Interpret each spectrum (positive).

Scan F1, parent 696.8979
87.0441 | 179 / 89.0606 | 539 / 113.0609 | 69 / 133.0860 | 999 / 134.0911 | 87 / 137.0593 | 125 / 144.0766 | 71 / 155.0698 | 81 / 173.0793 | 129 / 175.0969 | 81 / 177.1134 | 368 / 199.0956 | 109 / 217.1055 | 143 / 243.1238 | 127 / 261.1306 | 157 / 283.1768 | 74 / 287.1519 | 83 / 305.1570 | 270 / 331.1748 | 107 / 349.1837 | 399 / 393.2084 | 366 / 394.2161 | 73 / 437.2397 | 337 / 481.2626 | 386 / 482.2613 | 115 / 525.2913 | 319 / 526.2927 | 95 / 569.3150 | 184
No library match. No confident formula. By mass alone: 89.0606 C4H9O2+, 87.0441 C4H7O2+. Possible markers: 89.0606 (polyethylene glycol unit). RT 4.5 min.

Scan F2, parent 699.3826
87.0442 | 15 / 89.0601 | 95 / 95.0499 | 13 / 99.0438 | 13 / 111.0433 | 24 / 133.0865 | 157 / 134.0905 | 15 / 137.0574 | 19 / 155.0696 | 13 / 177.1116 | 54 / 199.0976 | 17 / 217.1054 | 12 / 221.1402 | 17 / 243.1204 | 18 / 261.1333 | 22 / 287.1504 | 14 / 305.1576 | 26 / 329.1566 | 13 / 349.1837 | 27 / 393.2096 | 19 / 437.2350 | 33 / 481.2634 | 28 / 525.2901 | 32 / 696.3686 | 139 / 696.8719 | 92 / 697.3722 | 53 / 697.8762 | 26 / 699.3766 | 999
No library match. No confident formula. By mass alone: 89.0601 C4H9O2+, 87.0442 C4H7O2+. Possible markers: 89.0601 (polyethylene glycol unit). RT 4.5 min.

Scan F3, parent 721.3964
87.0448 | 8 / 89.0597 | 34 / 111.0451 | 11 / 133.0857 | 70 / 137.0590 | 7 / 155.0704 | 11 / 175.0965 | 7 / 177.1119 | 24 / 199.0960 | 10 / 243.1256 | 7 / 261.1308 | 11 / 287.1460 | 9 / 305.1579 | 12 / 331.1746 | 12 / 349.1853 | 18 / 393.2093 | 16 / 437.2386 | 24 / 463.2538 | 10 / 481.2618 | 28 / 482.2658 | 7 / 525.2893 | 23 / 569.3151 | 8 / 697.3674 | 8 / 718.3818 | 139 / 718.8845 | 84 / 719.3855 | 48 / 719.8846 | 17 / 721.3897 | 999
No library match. No confident formula. By mass alone: 89.0597 C4H9O2+, 87.0448 C4H7O2+. Possible markers: 89.0597 (polyethylene glycol unit). RT 4.5 min.

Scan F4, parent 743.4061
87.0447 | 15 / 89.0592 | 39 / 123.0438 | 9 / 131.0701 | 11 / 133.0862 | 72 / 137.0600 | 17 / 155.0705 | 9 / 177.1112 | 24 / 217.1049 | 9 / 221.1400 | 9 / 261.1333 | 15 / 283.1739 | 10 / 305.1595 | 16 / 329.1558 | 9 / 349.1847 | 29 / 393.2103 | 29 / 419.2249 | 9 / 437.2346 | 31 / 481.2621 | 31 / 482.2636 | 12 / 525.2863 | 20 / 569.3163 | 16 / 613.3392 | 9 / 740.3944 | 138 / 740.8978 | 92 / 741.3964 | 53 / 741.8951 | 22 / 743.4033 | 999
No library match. No confident formula. By mass alone: 89.0592 C4H9O2+, 87.0447 C4H7O2+. Possible markers: 89.0592 (polyethylene glycol unit). RT 4.5 min.

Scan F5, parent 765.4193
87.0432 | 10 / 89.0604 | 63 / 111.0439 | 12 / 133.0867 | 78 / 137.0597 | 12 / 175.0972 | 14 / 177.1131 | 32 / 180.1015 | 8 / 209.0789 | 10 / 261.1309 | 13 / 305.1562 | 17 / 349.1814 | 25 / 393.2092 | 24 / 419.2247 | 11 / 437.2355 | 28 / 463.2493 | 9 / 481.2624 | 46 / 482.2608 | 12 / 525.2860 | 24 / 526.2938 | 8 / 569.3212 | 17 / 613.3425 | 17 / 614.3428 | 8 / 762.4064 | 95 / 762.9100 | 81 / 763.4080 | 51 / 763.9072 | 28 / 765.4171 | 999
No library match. No confident formula. By mass alone: 89.0604 C4H9O2+, 87.0432 C4H7O2+. Possible markers: 89.0604 (polyethylene glycol unit). RT 4.6 min.

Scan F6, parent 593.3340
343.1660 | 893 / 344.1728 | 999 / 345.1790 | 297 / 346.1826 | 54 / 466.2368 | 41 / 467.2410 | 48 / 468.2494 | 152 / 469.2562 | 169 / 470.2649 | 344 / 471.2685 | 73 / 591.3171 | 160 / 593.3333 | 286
C33H45N4O6+; most likely C33H44N4O6 as [M+H]+. No structure assigned. (p = 0.88). RT 4.6 min.
Peak formulas, by exact mass: 467.2410: C28H35O6+ | 469.2562: C28H37O6+ | 593.3333: precursor
Ranked candidates for C33H44N4O6 [M+H]+: CCC1=C(C)C(=O)NC1CC1=NC(=Cc2[nH]c(CC3NC(=O)C(CC)C3C)c(C)c2CCC(=O)O)C(CCC(=O)O)=C1C (in silico) (0.12) | CCC=C(C)C(Cc1[nH]c(C=C2N=C(CC3NC(=O)C(C)=C3CC)C(C)=C2CCC(=O)O)c(CCC(=O)O)c1C)NC=O (0.04) | other (0.84)

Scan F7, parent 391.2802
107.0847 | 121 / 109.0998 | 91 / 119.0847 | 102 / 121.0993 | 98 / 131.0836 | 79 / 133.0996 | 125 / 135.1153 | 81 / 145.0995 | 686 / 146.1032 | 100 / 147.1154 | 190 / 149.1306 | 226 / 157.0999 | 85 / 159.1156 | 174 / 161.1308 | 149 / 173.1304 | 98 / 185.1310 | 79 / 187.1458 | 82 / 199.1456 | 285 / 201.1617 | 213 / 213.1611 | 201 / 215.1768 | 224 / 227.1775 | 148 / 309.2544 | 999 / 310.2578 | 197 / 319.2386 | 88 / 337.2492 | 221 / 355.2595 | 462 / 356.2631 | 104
C24H39O4+; most likely C24H38O4 as [M+H]+. No structure assigned. A better scan would help confirm this. (p = 0.86). RT 6.1 min.
Peak formulas, by exact mass: 107.0847: C8H11+ | 109.0998: C8H13+ | 119.0847: C9H11+ | 133.0996: C10H13+ | 135.1153: C10H15+ | 145.0995: C11H13+ | 147.1154: C11H15+ | 157.0999: C12H13+ | 159.1156: C12H15+ | 161.1308: C12H17+ | 185.1310: C14H17+ | 201.1617: C15H21+ | 227.1775: C17H23+ | 309.2544: C23H33+ | 319.2386: C24H31+ | 337.2492: C24H33O+ | 355.2595: C24H35O2+
Ranked candidates for C24H38O4 [M+H]+: Apocholic acid, CC(CCC(=O)O)C1CCC2=C3CCC4CC(O)CCC4(C)C3CC(O)C21C (0.30) | CC(CCC(=O)O)C1CCC2C3CCC4CCCCC4(C)C3C(=O)C(O)C12C (0.07) | 3beta-Hydroxy-11-oxo-5beta-cholan-24-oic Acid, CC(CCC(=O)O)C1CCC2C3CCC4CC(O)CCC4(C)C3C(=O)CC12C (0.05) | 3a,7k-chenodeoxy-cholic-acid, CC(CCC(=O)O)C1CCC2C3C(=O)CC4CC(O)CCC4(C)C3CCC12C (0.04) | other (0.54)

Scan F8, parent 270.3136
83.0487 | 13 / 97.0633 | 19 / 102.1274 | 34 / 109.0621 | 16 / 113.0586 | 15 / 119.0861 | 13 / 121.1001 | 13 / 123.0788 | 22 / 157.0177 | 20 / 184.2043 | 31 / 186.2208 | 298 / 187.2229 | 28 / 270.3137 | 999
Best ion formula, uncertain: C18H40N+. A better scan would help confirm this. (p = 0.82). RT 6.7 min.
Peak formulas, by exact mass: 102.1274: C6H16N+ | 184.2043: C12H26N+ | 186.2208: C12H28N+ | 270.3137: precursor

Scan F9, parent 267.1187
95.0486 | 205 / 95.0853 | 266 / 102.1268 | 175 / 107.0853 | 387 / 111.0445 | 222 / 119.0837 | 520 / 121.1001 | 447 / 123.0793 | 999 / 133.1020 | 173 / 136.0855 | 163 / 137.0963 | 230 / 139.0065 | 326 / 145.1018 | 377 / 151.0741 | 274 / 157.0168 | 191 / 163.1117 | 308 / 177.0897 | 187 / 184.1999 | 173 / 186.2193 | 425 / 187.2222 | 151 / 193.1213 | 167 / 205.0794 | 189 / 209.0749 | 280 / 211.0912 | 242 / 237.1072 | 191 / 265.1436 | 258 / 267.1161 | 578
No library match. No confident formula. By mass alone: 145.1018 C11H13+, 102.1268 C6H16N+. RT 6.8 min.

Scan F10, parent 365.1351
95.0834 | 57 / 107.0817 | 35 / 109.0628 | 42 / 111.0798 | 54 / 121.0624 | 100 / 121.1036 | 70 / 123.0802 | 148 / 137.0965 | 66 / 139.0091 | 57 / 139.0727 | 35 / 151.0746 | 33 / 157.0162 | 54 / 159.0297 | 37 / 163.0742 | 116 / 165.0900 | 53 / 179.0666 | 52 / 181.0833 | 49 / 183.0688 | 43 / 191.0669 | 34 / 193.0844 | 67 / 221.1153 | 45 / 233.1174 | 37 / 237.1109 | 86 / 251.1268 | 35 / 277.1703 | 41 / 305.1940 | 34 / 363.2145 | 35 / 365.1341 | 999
Best ion formula, uncertain: C20H22NaO5+. A better scan would help confirm this. (p = 0.74). RT 7.1 min.
Peak formulas, by exact mass: 109.0628: C5H10NaO+ | 111.0798: C7H11O+ | 121.0624: C6H10NaO+ | 137.0965: C9H13O+ | 139.0727: C6H12NaO2+ | 159.0297: C6H7O5+ | 191.0669: C9H12NaO3+ | 233.1174: C14H17O3+ | 365.1341: precursor

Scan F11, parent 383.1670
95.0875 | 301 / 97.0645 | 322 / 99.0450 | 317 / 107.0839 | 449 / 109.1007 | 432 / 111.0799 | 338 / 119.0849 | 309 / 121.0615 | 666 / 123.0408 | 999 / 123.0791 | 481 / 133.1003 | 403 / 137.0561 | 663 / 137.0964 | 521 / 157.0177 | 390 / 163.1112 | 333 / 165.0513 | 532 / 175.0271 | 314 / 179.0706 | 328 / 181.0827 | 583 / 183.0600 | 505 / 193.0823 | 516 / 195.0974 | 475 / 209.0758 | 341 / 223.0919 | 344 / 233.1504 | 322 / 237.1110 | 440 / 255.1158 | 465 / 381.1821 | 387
Best ion formula, uncertain: C19H27O8+. A better scan would help confirm this. RT 7.3 min.

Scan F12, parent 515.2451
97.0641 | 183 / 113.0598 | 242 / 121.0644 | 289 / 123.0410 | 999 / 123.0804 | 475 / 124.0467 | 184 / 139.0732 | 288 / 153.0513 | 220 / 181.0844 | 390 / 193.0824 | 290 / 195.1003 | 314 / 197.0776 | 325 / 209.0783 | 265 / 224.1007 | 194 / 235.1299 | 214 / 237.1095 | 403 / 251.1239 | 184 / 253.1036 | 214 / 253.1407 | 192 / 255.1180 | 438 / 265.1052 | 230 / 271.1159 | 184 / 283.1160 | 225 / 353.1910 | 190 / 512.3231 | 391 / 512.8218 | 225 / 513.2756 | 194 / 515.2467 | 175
Best ion formula, uncertain: C21H35N6O9+. This spectrum alone may not be enough to confirm it. (p = 0.71). RT 7.3 min.
Peak formulas, by exact mass: 97.0641: C6H9O+ | 113.0598: C6H9O2+ | 121.0644: C8H9O+ | 515.2467: precursor

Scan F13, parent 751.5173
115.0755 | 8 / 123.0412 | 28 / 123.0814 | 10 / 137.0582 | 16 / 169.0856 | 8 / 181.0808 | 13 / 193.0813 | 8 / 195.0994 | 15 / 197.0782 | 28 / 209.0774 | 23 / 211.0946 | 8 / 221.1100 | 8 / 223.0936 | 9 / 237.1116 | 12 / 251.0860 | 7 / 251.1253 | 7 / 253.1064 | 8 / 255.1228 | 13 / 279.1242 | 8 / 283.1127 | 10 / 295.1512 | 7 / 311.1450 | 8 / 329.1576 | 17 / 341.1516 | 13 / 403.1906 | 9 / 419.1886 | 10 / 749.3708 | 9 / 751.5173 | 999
Best ion formula, uncertain: C37H76NaO13+. Another ion of the same compound would help confirm this. (p = 0.64). RT 7.6 min.
Peak formulas, by exact mass: 115.0755: C6H11O2+ | 169.0856: C9H13O3+ | 279.1242: C15H19O5+ | 751.5173: precursor

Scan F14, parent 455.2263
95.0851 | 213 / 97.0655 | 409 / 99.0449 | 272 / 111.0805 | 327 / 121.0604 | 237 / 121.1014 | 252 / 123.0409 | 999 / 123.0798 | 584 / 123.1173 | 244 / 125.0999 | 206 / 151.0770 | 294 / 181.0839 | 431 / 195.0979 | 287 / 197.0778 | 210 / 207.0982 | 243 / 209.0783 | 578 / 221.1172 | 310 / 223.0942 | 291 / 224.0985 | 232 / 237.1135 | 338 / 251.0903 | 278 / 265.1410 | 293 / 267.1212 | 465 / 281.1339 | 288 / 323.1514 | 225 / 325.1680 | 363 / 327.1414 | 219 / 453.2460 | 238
C21H36NaO9+; most likely C21H36O9 as [M+Na]+. No structure assigned. A better scan would help confirm this. (p = 0.81). RT 7.9 min.
Peak formulas, by exact mass: 95.0851: C7H11+ | 97.0655: C6H9O+ | 99.0449: C5H7O2+ | 111.0805: C7H11O+ | 121.1014: C9H13+ | 123.1173: C9H15+ | 207.0982: C10H16NaO3+ | 221.1172: C13H17O3+ | 251.0903: C11H16NaO5+ | 281.1339: C13H22NaO5+

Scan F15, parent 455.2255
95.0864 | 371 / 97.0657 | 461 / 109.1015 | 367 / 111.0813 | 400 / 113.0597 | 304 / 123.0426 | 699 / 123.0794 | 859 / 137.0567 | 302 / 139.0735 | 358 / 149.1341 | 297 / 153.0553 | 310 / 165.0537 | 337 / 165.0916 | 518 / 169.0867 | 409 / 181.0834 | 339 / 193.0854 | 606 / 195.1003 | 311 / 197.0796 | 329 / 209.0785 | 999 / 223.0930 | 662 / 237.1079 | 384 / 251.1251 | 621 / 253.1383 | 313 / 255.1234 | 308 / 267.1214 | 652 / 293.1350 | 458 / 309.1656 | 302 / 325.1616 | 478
C21H36NaO9+; most likely C21H36O9 as [M+Na]+. No structure assigned. A better scan would help confirm this. (p = 0.84). RT 8.0 min.
Peak formulas, by exact mass: 95.0864: C7H11+ | 97.0657: C6H9O+ | 109.1015: C8H13+ | 111.0813: C7H11O+ | 113.0597: C6H9O2+ | 139.0735: C6H12NaO2+ | 153.0553: C8H9O3+ | 165.0916: C10H13O2+ | 169.0867: C9H13O3+ | 223.0930: C10H16NaO4+ | 253.1383: C12H22NaO4+ | 293.1350: C14H22NaO5+ | 309.1656: C15H26NaO5+

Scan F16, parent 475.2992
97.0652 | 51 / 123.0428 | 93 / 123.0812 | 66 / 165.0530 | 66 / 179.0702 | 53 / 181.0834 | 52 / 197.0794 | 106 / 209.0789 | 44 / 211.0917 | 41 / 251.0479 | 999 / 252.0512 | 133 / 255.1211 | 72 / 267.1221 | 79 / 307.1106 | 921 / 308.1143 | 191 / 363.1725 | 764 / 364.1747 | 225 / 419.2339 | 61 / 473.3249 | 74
C28H44O4P+; most likely C28H43O4P as [M+H]+. No structure assigned. (p = 0.86). RT 8.4 min.
Peak formulas, by exact mass: 97.0652: C6H9O+ | 307.1106: C16H20O4P+ | 363.1725: C20H28O4P+ | 419.2339: C24H36O4P+
Ranked candidates for C28H43O4P [M+H]+: bis(2,4-ditert-butylphenyl) hydrogen phosphate, CC(C)(C)c1ccc(OP(=O)(O)Oc2ccc(C(C)(C)C)cc2C(C)(C)C)c(C(C)(C)C)c1 (0.30) | bis(2,6-ditert-butylphenyl) hydrogen phosphate, CC(C)(C)c1cccc(C(C)(C)C)c1OP(=O)(O)Oc1c(C(C)(C)C)cccc1C(C)(C)C (0.07) | CC(C)(C)CC(C)(C)c1ccc(OP(=O)(O)Oc2ccc(C(C)(C)CC(C)(C)C)cc2)cc1 (0.04) | bis(3,5-ditert-butylphenyl) hydrogen phosphate, CC(C)(C)c1cc(OP(=O)(O)Oc2cc(C(C)(C)C)cc(C(C)(C)C)c2)cc(C(C)(C)C)c1 (0.03) | other (0.56)

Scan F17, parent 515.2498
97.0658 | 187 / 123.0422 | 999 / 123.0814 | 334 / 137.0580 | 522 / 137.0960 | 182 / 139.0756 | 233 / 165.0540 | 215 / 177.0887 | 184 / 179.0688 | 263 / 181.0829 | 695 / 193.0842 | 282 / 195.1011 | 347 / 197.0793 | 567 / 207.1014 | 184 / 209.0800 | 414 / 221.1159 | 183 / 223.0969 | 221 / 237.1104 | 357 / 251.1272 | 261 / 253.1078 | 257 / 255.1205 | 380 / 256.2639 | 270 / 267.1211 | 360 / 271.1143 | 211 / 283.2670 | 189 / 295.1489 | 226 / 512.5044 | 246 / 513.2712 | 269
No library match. No confident formula. RT 9.5 min.

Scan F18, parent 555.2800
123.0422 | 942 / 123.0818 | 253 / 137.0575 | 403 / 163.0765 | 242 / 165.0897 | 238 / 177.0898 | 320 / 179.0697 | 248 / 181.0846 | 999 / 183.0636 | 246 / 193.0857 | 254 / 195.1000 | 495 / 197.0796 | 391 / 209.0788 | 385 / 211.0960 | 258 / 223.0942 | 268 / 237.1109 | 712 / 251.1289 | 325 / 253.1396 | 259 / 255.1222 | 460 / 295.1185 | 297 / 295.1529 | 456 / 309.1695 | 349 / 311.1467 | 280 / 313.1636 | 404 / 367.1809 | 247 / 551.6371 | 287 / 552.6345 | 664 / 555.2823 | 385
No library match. No confident formula. RT 9.5 min.

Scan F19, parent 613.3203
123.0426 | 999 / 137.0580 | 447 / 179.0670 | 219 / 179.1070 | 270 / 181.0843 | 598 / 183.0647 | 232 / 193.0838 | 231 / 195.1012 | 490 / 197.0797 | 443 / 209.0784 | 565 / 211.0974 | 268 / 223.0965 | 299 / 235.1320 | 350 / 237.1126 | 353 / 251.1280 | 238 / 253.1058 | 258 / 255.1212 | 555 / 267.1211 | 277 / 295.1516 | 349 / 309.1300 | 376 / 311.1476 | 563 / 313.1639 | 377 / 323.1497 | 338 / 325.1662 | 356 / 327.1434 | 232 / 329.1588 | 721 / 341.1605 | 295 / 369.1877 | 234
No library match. Candidate ion formulas, none certain: C31H49O12+ (94% of fragment height). RT 9.7 min.

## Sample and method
Organism or sample type: Homo sapiens
Acquired on: maXis
Sample: method: C18 RP-UHPLC, positive ESI, Bruker maXis Impact HD; material: feces (swab extract); extract: 90% ethanol, resuspended in 50% methanol
Study: feeding study
Accession: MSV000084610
